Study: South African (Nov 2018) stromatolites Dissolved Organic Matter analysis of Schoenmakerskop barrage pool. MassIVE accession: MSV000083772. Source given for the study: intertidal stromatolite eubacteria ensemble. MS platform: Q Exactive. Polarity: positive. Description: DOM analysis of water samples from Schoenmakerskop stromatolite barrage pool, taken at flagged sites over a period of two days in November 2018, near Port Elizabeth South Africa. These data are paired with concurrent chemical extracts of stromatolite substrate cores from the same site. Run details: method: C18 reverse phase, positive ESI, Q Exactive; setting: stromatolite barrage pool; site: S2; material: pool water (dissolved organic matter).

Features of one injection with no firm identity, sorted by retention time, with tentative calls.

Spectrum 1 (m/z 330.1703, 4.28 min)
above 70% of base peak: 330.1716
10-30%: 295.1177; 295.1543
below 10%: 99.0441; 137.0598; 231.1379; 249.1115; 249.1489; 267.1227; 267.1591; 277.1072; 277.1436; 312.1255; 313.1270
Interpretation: Ion formula probably C19H24NO4+.
Peak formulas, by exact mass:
330.1716 = C19H24NO4+ (precursor)
277.1436 = C16H21O4+ loss of C3H3N
249.1489 = C15H21O3+ loss of C4H3NO
249.1115 = C14H17O4+ loss of C5H7N
231.1379 = C15H19O2+ loss of C4H5NO2
137.0598 = C8H9O2+
99.0441 = C5H7O2+

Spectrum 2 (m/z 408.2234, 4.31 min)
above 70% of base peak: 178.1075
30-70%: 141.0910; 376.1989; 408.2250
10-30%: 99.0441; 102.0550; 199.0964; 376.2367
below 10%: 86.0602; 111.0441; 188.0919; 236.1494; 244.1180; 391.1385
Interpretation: Ion formula probably C18H34NO9+.
Peak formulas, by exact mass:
408.2250 = C18H34NO9+ (precursor)
244.1180 = C11H18NO5+
236.1494 = C10H22NO5+
199.0964 = C10H15O4+
188.0919 = C8H14NO4+
178.1075 = C7H16NO4+
141.0910 = C8H13O2+
111.0441 = C6H7O2+
102.0550 = C4H8NO2+
99.0441 = C5H7O2+
86.0602 = C4H8NO+

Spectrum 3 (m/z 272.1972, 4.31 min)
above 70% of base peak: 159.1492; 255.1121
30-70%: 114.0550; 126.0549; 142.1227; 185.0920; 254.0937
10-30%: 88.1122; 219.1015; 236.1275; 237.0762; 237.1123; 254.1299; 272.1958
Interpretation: C13H26N3O3+; most likely C13H25N3O3 as [M+H]+. No structure assigned.
Peak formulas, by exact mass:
272.1958 = C13H26N3O3+ (precursor)
185.0920 = C8H13N2O3+ loss of C5H13N
159.1492 = C8H19N2O+
142.1227 = C8H16NO+
126.0549 = C6H8NO2+
114.0550 = C5H8NO2+
88.1122 = C5H14N+

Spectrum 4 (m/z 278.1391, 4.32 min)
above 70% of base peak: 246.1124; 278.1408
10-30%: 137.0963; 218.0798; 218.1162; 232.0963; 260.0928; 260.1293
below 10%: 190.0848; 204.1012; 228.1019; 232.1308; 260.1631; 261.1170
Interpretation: Losses from the precursor: H2O to 260.1293, CH4O to 246.1124, C2H6O to 232.0963. Ranked ion formulas (unconfirmed): C15H20NO4+ (score 0.92, explains 53%). Top candidate: [M+H]+ of C15H19NO4. Under C15H20NO4+: assigned ions: 246.1124 C14H16NO3+, 232.0963 C13H14NO3+, 228.1019 C14H14NO2+, 204.1012 C12H14NO2+, 137.0963 C9H13O+. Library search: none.

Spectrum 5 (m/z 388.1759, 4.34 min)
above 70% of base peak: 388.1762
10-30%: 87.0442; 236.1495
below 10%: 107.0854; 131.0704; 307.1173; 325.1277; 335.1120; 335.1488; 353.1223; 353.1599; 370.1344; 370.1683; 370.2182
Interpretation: Ion formula probably C21H26NO6+.
Peak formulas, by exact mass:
388.1762 = C21H26NO6+ (precursor)
335.1488 = C18H23O6+ loss of C3H3N
307.1173 = C16H19O6+ loss of C5H7N
131.0704 = C6H11O3+
107.0854 = C8H11+
87.0442 = C4H7O2+

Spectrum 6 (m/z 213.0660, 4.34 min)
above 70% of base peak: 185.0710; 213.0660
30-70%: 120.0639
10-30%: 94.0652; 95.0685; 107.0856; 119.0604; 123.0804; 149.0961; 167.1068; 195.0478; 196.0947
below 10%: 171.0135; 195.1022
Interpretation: C12H9N2O2+; most likely C12H8N2O2 as [M+H]+. No structure assigned.

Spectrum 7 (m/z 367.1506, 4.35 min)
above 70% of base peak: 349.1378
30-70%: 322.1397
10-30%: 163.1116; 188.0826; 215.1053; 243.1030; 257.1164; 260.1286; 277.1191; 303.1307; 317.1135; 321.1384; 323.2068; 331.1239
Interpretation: Small ions: 163.1116 C11H15O+. No confident formula. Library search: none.

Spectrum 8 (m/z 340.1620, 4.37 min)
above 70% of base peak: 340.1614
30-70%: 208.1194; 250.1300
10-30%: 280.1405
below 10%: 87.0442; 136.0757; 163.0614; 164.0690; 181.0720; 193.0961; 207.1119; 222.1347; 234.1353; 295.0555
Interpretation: Losses from the precursor: C2H4O2 to 280.1405, C5H8O4 to 208.1194. No confident formula. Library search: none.

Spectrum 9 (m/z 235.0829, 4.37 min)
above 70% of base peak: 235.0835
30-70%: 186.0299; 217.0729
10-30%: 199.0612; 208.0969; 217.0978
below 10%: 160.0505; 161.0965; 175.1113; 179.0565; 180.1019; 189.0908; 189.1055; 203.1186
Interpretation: [M+H]+ of C10H10N4O3; a weak lead is CCC(=O)c1cnc2[nH]c(=O)n(C)c(=O)c2n1 or something close to it.
Peak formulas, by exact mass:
235.0835 = C10H11N4O3+ (precursor)
217.0729 = C10H9N4O2+ loss of H2O
199.0612 = C10H7N4O+ loss of 2 H2O
179.0565 = C7H7N4O2+ loss of C3H4O
160.0505 = C8H6N3O+ loss of C2H5NO2
Chance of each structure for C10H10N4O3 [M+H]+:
CCC(=O)c1cnc2[nH]c(=O)n(C)c(=O)c2n1, p=0.26
something else, p=0.74

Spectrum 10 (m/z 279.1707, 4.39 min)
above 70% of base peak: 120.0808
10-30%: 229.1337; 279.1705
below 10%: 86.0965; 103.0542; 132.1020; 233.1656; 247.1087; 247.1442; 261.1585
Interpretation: [M+H]+ of C15H22N2O3; a weak lead is H-Phe-Leu-OH, CC(C)CC(NC(=O)C(N)Cc1ccccc1)C(=O)O or something close to it. Class: Carboxylic acids and derivatives.
Peak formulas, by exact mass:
279.1705 = C15H23N2O3+ (precursor)
247.1442 = C14H19N2O2+ loss of CH4O
229.1337 = C14H17N2O+ loss of CH6O2
120.0808 = C8H10N+

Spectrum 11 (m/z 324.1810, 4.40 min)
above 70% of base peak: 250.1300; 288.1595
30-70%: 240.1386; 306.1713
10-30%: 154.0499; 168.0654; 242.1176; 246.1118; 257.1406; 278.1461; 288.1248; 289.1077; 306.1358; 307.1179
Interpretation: C17H26NO5+; most likely C17H25NO5 as [M+H]+. No structure assigned.

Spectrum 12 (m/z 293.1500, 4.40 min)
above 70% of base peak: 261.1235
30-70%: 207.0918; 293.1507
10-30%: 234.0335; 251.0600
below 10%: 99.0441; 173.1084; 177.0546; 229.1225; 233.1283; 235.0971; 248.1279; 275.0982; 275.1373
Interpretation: C15H21N2O4+; most likely C15H20N2O4 as [M+H]+. No structure assigned. A better scan would help confirm this.
Peak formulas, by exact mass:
293.1507 = C15H21N2O4+ (precursor)
261.1235 = C14H17N2O3+ loss of CH4O
207.0918 = C14H11N2+ loss of CH10O4
177.0546 = C10H9O3+

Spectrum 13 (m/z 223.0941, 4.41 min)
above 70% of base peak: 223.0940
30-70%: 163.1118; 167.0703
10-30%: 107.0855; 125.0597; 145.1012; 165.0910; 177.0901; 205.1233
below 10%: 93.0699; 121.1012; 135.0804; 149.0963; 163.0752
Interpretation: C10H16NaO4+; most likely C10H16O4 as [M+Na]+. No structure assigned.
Peak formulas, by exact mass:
223.0940 = C10H16NaO4+ (precursor)
167.0703 = C9H11O3+ loss of CH5NaO
165.0910 = C10H13O2+ loss of H3NaO2
163.0752 = C10H11O2+ loss of H5NaO2
149.0963 = C10H13O+ loss of H3NaO3
135.0804 = C9H11O+ loss of CH5NaO3
125.0597 = C7H9O2+ loss of C3H7NaO2
107.0855 = C8H11+
93.0699 = C7H9+

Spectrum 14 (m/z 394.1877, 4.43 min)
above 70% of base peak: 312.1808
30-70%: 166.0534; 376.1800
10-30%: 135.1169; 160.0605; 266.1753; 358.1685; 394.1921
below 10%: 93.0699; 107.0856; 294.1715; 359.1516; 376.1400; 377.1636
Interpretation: Small ions: 160.0605 C6H10NO4+, 135.1169 C10H15+, 107.0856 C8H11+, 93.0699 C7H9+. No confident formula. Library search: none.

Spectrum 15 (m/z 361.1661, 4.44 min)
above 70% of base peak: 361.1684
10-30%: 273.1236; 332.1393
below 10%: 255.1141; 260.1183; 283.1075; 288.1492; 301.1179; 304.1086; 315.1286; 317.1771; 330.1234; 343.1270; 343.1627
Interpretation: Likely metal adduct ion.

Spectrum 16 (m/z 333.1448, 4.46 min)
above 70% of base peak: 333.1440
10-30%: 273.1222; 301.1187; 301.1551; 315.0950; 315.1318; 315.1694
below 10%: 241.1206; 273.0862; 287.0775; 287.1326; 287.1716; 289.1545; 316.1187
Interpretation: C17H21N2O5+; most likely C17H20N2O5 as [M+H]+. No structure assigned.
Peak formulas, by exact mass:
333.1440 = C17H21N2O5+ (precursor)
316.1187 = C17H18NO5+ loss of NH3
301.1187 = C16H17N2O4+ loss of CH4O
289.1545 = C16H21N2O3+ loss of CO2
273.0862 = C14H13N2O4+ loss of C3H8O

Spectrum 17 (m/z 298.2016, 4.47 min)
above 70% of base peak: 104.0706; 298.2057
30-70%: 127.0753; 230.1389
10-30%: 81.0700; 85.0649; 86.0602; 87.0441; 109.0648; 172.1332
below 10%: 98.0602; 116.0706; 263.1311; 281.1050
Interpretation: Losses from the precursor: C5H8 to 230.1389. Ranked ion formulas (unconfirmed): C16H28NO4+ (score 0.83, explains 85%). Under C16H28NO4+: main product ions: 230.1389 C11H20NO4+, 172.1332 C9H18NO2+, 127.0753 C7H11O2+, 116.0706 C5H10NO2+, 109.0648 C7H9O+, 104.0706 C4H10NO2+, 98.0602 C5H8NO+, 87.0441 C4H7O2+, 86.0602 C4H8NO+, 85.0649 C5H9O+, 81.0700 C6H9+. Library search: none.

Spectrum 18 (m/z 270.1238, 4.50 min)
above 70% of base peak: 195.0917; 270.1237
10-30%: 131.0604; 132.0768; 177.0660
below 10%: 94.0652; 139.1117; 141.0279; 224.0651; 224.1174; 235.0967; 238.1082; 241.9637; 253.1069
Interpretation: Tentatively 2-(dianilinomethylideneamino)acetic acid, O=C(O)CN=C(Nc1ccccc1)Nc1ccccc1 (C15H15N3O2, [M+H]+). Class: Benzene and substituted derivatives.
Peak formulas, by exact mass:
270.1237 = C15H16N3O2+ (precursor)
224.1174 = C14H14N3+ loss of CH2O2
195.0917 = C13H11N2+ loss of C2H5NO2
177.0660 = C9H9N2O2+ loss of C6H7N
132.0768 = C4H10N3O2+
131.0604 = C8H7N2+
94.0652 = C6H8N+
Chance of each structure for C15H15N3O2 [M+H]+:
2-(dianilinomethylideneamino)acetic acid, O=C(O)CN=C(Nc1ccccc1)Nc1ccccc1, p=0.65
something else, p=0.35

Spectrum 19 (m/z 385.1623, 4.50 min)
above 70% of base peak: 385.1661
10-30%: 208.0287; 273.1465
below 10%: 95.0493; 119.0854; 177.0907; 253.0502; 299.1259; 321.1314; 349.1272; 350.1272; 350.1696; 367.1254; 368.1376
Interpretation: Small ions: 119.0854 C9H11+, 95.0493 C6H7O+. Ranked ion formulas (unconfirmed): C20H26NaO6+ (score 0.18, explains 67%). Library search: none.

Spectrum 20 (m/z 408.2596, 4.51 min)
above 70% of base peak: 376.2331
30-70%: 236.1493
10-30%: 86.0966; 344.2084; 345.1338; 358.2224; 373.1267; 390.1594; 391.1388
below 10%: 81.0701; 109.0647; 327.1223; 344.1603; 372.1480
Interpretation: Losses from the precursor: CH4O to 376.2331. Small ions: 109.0647 C7H9O+, 86.0966 C5H12N+, 81.0701 C6H9+. Commonly read as 86.0966 (leucine or isoleucine immonium), though other structures fit. Ranked ion formulas (unconfirmed): C19H38NO8+ (score 0.29, explains 42%). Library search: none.

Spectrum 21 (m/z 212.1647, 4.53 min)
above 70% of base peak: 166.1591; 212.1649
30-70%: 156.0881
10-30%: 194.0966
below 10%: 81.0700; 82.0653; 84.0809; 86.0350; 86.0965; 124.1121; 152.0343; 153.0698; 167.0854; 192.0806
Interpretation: C12H22NO2+; most likely C12H21NO2 as [M+H]+. No structure assigned. Class: Carboxylic acids and derivatives.
Peak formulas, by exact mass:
212.1649 = C12H22NO2+ (precursor)
166.1591 = C11H20N+ loss of CH2O2
124.1121 = C8H14N+ loss of C4H8O2
84.0809 = C5H10N+

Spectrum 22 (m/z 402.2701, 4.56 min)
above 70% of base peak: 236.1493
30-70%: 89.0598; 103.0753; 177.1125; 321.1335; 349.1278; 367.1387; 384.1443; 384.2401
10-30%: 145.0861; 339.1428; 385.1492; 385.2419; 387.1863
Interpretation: The ion is C17H40NO9+. A better scan would help confirm this.

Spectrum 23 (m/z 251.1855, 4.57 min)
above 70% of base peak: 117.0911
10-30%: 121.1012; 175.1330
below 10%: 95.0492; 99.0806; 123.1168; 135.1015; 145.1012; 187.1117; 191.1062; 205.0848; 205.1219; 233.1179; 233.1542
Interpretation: Small ions: 117.0911 C6H13O2+. Ranked ion formulas (unconfirmed): C12H27O5+ (score 0.48, explains 61%). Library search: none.

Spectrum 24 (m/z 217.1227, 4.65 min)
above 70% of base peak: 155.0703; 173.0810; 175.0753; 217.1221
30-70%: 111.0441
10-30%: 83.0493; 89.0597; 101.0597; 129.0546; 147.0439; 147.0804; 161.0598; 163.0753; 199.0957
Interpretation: Ion formula probably C14H17O2+. May be an in-source fragment.
Peak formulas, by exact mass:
217.1221 = C14H17O2+ (precursor)
175.0753 = C11H11O2+ loss of C3H6
163.0753 = C10H11O2+ loss of C4H6
161.0598 = C10H9O2+ loss of C4H8
147.0804 = C10H11O+ loss of C4H6O
147.0439 = C9H7O2+ loss of C5H10
111.0441 = C6H7O2+
101.0597 = C5H9O2+
83.0493 = C5H7O+

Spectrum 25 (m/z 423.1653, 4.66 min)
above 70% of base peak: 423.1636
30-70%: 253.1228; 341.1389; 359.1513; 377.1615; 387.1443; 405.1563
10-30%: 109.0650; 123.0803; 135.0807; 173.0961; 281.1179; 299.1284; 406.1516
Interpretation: C21H27O9+; most likely C21H26O9 as [M+H]+. No structure assigned. Class: Prenol lipids.
Peak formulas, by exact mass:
423.1636 = C21H27O9+ (precursor)
387.1443 = C21H23O7+ loss of 2 H2O
341.1389 = C20H21O5+ loss of CH6O4
299.1284 = C18H19O4+
281.1179 = C18H17O3+
253.1228 = C17H17O2+
173.0961 = C12H13O+
135.0807 = C9H11O+
123.0803 = C8H11O+
109.0650 = C7H9O+

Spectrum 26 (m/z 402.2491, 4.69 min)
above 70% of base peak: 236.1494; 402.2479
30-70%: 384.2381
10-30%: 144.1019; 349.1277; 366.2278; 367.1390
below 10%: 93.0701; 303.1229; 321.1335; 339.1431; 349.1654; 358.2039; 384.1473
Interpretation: Losses from the precursor: H2O to 384.2381, 2 H2O to 366.2278. Ranked ion formulas (unconfirmed): C20H36NO7+ (score 0.92, explains 55%). Top candidate: [M+H]+ of C20H35NO7. Under C20H36NO7+: main product ions: 384.2381 C20H34NO6+, 366.2278 C20H32NO5+, 236.1494 C10H22NO5+, 144.1019 C7H14NO2+, 93.0701 C7H9+. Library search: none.

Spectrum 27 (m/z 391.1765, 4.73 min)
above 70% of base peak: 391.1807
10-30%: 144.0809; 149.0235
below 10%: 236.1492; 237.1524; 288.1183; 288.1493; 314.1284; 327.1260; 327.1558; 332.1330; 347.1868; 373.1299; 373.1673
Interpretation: Losses from the precursor: CO2 to 347.1868. Ranked ion formulas (unconfirmed): C22H23N4O3+ (score 0.61, explains 56%). Top candidate: [M+H]+ of C22H22N4O3. Under C22H23N4O3+: assigned ions: 347.1868 C21H23N4O+, 314.1284 C20H16N3O+, 288.1493 C19H18N3+, 149.0235 C8H5O3+, 144.0809 C10H10N+. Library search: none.

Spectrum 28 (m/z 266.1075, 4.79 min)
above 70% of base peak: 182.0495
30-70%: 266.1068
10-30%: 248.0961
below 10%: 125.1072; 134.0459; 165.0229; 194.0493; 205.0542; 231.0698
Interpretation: [M+H]+ of C11H15N5OS, probably CSc1nc(NCC=C(C)CO)c2[nH]cnc2n1. Class: Imidazopyrimidines.
Peak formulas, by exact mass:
266.1068 = C11H16N5OS+ (precursor)
248.0961 = C11H14N5S+ loss of H2O
231.0698 = C11H11N4S+ loss of H2O + NH3
182.0495 = C6H8N5S+ (piece *Nc1nc(SC)nc2nc[nH]c12)
Chance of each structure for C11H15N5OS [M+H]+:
CSc1nc(NCC=C(C)CO)c2[nH]cnc2n1, p=0.80
something else, p=0.20

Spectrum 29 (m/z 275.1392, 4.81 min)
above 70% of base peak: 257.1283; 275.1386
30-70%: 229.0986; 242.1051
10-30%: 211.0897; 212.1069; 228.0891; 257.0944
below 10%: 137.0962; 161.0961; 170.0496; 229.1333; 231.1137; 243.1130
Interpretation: C15H19N2O3+; most likely C15H18N2O3 as [M+H]+. No structure assigned.
Peak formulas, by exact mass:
275.1386 = C15H19N2O3+ (precursor)
257.1283 = C15H17N2O2+ loss of H2O
242.1051 = C14H14N2O2+•
231.1137 = C13H15N2O2+ loss of C2H4O
229.1333 = C14H17N2O+ loss of CH2O2
228.0891 = C13H12N2O2+•
212.1069 = C14H14NO+ loss of CH5NO2
161.0961 = C11H13O+
